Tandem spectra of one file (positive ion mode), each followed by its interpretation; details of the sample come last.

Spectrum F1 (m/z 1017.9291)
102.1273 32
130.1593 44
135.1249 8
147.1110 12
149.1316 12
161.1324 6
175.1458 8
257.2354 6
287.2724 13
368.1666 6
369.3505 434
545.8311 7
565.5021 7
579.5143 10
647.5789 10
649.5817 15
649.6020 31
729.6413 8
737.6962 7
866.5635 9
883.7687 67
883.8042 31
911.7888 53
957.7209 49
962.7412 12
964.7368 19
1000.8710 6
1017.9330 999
Small ions: 130.1593 C8H20N+, 102.1273 C6H16N+. RT 10.8 min.

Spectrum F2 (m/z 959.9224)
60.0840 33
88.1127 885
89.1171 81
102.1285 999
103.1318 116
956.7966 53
Small ions: 102.1285 C6H16N+, 88.1127 C5H14N+. RT 10.5 min.

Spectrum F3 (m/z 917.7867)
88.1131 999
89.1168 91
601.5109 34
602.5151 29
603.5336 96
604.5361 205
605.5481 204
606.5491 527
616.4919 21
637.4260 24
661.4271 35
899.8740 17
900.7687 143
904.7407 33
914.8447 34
Mass differences fit NH3 to 900.7687. Small ions: 88.1131 C5H14N+. RT 10.2 min.

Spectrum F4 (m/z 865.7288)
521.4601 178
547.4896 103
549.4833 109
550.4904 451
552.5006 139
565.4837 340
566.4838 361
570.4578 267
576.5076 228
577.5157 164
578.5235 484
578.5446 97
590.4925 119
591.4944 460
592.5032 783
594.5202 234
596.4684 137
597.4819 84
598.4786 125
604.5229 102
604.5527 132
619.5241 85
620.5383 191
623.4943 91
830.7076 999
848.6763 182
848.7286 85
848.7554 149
Best ion formula, uncertain: C56H97O6+. Another ion of the same compound would help confirm this. RT 9.4 min.

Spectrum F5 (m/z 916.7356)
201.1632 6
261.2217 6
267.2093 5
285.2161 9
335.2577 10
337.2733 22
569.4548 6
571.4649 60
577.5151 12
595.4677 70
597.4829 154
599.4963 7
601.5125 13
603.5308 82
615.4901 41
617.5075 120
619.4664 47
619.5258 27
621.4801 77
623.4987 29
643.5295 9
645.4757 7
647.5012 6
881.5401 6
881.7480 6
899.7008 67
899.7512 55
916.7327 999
Composition C59H98NO6+; not identified further. A better scan would help confirm this. RT 9.7 min.

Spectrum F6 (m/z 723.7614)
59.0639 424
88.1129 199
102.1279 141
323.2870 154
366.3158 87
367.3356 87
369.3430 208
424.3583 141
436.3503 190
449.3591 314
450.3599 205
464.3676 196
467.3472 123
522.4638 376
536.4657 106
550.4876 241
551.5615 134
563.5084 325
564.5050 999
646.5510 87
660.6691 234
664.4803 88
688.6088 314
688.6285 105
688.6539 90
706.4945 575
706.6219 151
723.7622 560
Small ions: 102.1279 C6H16N+, 88.1129 C5H14N+. RT 9.2 min.

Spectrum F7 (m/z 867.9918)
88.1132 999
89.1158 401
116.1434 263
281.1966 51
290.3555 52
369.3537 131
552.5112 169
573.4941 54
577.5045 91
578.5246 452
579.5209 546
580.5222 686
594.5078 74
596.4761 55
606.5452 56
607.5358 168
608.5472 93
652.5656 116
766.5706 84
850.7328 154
Small ions: 116.1434 C7H18N+, 88.1132 C5H14N+. RT 10.1 min.

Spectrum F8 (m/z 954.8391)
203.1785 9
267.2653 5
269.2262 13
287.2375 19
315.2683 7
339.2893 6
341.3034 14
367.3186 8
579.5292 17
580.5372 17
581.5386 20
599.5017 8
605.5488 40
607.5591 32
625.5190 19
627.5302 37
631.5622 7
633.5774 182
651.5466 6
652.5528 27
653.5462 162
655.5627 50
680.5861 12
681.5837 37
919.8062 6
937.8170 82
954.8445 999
Composition C61H112NO6+; not identified further. Likely class: Glycerolipids. Estimated probability 1.00. RT 10.9 min.
Peak assignments: m/z 203.1785 C15H23+ | m/z 269.2262 C20H29+ | m/z 287.2375 C20H31O+ | m/z 315.2683 C22H35O+ | m/z 341.3034 C21H41O3+ | m/z 367.3186 C23H43O3+ | m/z 599.5017 C39H67O4+ | m/z 605.5488 C39H73O4+ | m/z 625.5190 C41H69O4+ | m/z 631.5622 C41H75O4+ | m/z 652.5528 C39H74NO6+ | m/z 653.5462 C43H73O4+ | m/z 655.5627 C43H75O4+ | m/z 680.5861 C41H78NO6+ | m/z 681.5837 C45H77O4+ | m/z 937.8170 C61H109O6+ loss of NH3 | m/z 954.8445 C61H112NO6+ (precursor)

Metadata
Organism: Homo sapiens
Sample metadata: time: visit 3; material: plasma; clinical group: metabolic syndrome
Study: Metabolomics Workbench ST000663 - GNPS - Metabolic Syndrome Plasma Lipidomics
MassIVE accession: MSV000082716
